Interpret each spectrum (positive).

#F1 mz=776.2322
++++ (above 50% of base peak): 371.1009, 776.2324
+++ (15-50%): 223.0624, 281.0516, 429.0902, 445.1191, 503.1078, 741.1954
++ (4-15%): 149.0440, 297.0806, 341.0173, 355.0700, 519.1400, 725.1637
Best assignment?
Precursor loses H2O + NH3 to 741.1954. Fragments with one fitting formula: 149.0440 C5H9O5+. RT = 417 s

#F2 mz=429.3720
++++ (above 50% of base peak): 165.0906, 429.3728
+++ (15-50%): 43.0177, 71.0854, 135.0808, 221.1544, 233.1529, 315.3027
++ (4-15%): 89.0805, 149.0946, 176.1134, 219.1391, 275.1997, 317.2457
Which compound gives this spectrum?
Main product ions: 165.0906 C10H13O2+, 43.0177 C2H3O+. Best ion formula, uncertain: C29H49O2+. Estimated probability 0.82. RT = 428 s

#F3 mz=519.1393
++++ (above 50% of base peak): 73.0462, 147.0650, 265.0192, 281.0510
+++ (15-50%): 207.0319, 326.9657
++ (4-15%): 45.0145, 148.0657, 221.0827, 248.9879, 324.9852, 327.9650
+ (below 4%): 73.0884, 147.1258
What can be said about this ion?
Likely siloxane background ion. Estimated probability 0.95. RT = 318 s

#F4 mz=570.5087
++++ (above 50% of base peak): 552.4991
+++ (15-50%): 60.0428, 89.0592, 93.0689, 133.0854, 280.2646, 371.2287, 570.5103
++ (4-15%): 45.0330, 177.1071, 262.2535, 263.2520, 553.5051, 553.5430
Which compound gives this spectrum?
The ion is C34H68NO5+. This scan alone may not settle the call. RT = 407 s

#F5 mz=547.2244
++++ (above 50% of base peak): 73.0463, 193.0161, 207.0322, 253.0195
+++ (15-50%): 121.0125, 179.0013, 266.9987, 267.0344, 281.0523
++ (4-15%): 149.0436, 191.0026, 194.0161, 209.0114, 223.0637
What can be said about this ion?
Likely siloxane background ion. Estimated probability 0.95. RT = 370 s

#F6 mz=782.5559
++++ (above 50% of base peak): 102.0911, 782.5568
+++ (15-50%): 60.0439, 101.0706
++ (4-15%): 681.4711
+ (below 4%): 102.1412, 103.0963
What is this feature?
Fragments with one fitting formula: 102.0911 C5H12NO+, 101.0706 C4H9N2O+, 60.0439 C2H6NO+. RT = 422 s

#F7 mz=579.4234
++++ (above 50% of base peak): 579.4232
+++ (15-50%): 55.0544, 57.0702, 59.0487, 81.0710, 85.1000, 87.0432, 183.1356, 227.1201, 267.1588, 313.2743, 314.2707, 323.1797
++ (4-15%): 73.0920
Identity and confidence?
Fragments with one fitting formula: 59.0487 C3H7O+, 57.0702 C4H9+, 55.0544 C4H7+. RT = 376 s

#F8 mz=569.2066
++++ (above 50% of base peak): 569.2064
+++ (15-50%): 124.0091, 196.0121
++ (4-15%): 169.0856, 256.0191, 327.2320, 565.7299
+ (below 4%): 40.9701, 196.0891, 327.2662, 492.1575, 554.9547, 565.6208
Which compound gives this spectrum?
Best ion formula, uncertain: C30H34ClN2O7+. This scan alone may not settle the call. RT = 370 s

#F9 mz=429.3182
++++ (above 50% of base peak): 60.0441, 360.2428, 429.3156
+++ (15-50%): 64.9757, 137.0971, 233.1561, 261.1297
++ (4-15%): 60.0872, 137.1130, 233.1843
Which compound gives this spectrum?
The ion is C22H46NaO6+. This scan alone may not settle the call. Much of the strong signal is not assigned to this ion. RT = 409 s

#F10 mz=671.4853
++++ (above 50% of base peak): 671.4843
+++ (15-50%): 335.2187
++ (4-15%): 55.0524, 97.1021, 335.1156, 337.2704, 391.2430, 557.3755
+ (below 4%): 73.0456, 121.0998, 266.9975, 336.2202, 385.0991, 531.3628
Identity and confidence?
Best ion formula, uncertain: C39H68NaO7+. This scan alone may not settle the call. Estimated probability 0.75. RT = 384 s.
Ranked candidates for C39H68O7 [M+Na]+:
Uvaricin, CCCCCCCCCCC(OC(C)=O)C1CCC(C2CCC(C(O)CCCCCCCCCCCCC3=CC(C)OC3=O)O2)O1 (11%)
other (89%)

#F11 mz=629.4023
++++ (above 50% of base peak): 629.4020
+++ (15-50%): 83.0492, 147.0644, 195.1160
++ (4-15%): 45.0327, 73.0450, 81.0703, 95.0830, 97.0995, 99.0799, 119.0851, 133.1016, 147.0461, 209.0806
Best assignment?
Fragments with one fitting formula: 119.0851 C9H11+, 99.0799 C6H11O+, 83.0492 C5H7O+. RT = 346 s

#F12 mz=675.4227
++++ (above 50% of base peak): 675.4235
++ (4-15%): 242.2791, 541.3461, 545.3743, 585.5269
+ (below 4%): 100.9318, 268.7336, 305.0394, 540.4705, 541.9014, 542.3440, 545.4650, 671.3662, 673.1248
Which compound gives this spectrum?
Best ion formula, uncertain: C40H60NaO7+. Another ion of the same compound would help confirm this. RT = 399 s

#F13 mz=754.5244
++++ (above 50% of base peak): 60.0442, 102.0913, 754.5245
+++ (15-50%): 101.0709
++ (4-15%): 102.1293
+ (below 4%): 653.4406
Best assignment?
Fragments with one fitting formula: 102.0913 C5H12NO+, 101.0709 C4H9N2O+, 60.0442 C2H6NO+. RT = 403 s

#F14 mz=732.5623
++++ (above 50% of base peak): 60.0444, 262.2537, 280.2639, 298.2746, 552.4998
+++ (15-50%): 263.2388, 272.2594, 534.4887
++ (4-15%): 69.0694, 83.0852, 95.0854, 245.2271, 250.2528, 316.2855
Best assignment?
The ion is C40H78NO10+. This scan alone may not settle the call. RT = 343 s

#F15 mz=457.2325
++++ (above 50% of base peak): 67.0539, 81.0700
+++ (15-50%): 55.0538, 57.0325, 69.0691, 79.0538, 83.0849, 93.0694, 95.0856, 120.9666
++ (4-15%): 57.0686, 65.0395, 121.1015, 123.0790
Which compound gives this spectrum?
Tentatively the lipid LPA 18:2 (C21H39O7P, [M+Na]+). Another ion of the same compound would help confirm this. Estimated probability 0.69. RT = 327 s

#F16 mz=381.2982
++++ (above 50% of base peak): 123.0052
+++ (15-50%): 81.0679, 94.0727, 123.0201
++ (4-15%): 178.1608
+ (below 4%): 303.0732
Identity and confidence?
Probably MG 18:0, C21H42O4, as [M+Na]+. Another ion of the same compound would help confirm this. Estimated probability 0.88. RT = 319 s

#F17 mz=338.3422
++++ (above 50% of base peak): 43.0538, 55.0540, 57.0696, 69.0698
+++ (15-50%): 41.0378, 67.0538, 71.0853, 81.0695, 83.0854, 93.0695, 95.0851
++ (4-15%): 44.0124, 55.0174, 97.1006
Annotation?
Peaks explained: 69.0698 C5H9+, 57.0696 C4H9+, 55.0540 C4H7+, 43.0538 C3H7+. Tentatively the lipid FA 22:1 amide (C22H43NO, [M+H]+). Estimated probability 0.50. RT = 361 s

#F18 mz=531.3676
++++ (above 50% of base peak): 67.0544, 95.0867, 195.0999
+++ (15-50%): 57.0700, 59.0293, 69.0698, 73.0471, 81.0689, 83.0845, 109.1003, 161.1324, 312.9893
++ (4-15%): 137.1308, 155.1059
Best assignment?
Fragment formulas: 161.1324 C12H17+, 109.1003 C8H13+, 83.0845 C6H11+, 81.0689 C6H9+, 67.0544 C5H7+, 57.0700 C4H9+. Best ion formula, uncertain: C32H51O6+. Estimated probability 0.80. RT = 334 s

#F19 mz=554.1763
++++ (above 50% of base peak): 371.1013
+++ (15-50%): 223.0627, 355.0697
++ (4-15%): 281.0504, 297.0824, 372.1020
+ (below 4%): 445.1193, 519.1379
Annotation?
Likely siloxane background ion. Estimated probability 0.95. RT = 314 s

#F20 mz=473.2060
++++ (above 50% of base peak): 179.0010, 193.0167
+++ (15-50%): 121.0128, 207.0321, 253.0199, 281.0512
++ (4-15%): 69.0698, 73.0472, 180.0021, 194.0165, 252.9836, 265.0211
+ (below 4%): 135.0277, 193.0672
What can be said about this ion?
Probably LPA 18:2, C21H39O7P, as [M+K]+. Another ion of the same compound would help confirm this. Estimated probability 0.84. RT = 332 s

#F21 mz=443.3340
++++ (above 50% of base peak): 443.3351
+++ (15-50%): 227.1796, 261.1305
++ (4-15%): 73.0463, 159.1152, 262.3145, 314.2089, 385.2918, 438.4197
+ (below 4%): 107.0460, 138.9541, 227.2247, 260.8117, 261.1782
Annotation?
Best ion formula, uncertain: C23H48NaO6+. This scan alone may not settle the call. Estimated probability 0.86. RT = 377 s.
Ranked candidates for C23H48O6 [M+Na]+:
2-[2-[2-[2-(2-tridecoxyethoxy)ethoxy]ethoxy]ethoxy]ethanol, CCCCCCCCCCCCCOCCOCCOCCOCCOCCO (21%)
CC(C)CCCCCCCCCCOCCOCCOCCOCCOCCO (4%)
CC(C)CC(C)CCCC(C)CCOCCOCCOCCOCCOCCO (3%)
other (72%)

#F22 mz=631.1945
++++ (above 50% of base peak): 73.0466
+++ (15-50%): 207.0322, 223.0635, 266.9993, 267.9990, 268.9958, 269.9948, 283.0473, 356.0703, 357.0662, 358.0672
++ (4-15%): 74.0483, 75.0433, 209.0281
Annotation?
Likely siloxane background ion. Estimated probability 0.95. RT = 362 s

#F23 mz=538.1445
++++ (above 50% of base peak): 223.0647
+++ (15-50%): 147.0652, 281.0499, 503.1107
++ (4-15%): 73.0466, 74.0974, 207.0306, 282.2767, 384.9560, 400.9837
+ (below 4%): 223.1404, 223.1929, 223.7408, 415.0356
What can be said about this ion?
Likely siloxane background ion. Estimated probability 0.95. RT = 382 s

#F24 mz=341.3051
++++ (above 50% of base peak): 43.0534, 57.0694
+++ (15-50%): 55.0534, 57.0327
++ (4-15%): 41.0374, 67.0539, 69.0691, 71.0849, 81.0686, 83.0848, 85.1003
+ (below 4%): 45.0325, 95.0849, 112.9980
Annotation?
Main product ions: 71.0849 C5H11+, 67.0539 C5H7+, 57.0694 C4H9+, 57.0327 C3H5O+, 55.0534 C4H7+, 43.0534 C3H7+. Likely formula C21H40O3 ([M+H]+, ion C21H41O3+). Estimated probability 0.75. RT = 319 s.
Ranked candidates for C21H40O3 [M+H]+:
Glycidyl stearate, CCCCCCCCCCCCCCCCCC(=O)OCC1CO1 (33%)
oxiran-2-ylmethyl 16-methylheptadecanoate, CC(C)CCCCCCCCCCCCCCC(=O)OCC1CO1 (4%)
oxiran-2-ylmethyl 2-octyldecanoate, CCCCCCCCC(CCCCCCCC)C(=O)OCC1CO1 (4%)
other (59%)

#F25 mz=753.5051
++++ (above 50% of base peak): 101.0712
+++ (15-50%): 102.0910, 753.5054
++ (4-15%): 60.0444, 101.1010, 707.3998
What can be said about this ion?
Fragments with one fitting formula: 102.0910 C5H12NO+, 60.0444 C2H6NO+. RT = 403 s

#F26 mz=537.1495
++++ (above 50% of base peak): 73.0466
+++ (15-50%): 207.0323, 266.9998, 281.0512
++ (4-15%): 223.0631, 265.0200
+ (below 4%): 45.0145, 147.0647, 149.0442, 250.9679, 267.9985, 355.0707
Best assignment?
Likely siloxane background ion. Estimated probability 0.95. RT = 317 s

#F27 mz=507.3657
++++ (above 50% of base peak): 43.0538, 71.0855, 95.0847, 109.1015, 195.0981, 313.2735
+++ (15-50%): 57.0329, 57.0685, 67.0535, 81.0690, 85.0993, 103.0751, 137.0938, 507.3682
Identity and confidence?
Peaks explained: 313.2735 C19H37O3+, 71.0855 C5H11+, 43.0538 C3H7+. Best ion formula, uncertain: C28H52NaO6+. RT = 354 s

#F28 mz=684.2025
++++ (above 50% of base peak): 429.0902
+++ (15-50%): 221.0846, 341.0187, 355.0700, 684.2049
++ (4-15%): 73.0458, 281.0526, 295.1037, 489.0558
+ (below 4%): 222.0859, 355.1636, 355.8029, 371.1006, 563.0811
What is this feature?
Likely siloxane background ion. Estimated probability 0.95. RT = 419 s

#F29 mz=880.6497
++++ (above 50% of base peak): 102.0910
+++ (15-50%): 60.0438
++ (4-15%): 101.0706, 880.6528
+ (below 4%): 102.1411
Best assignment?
Fragments with one fitting formula: 102.0910 C5H12NO+, 101.0706 C4H9N2O+, 60.0438 C2H6NO+. RT = 424 s

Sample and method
Organism: Thapsia garganica
Preparation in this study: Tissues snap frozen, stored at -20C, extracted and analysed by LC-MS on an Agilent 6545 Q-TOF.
Data set: Thapsia Chemical Defense
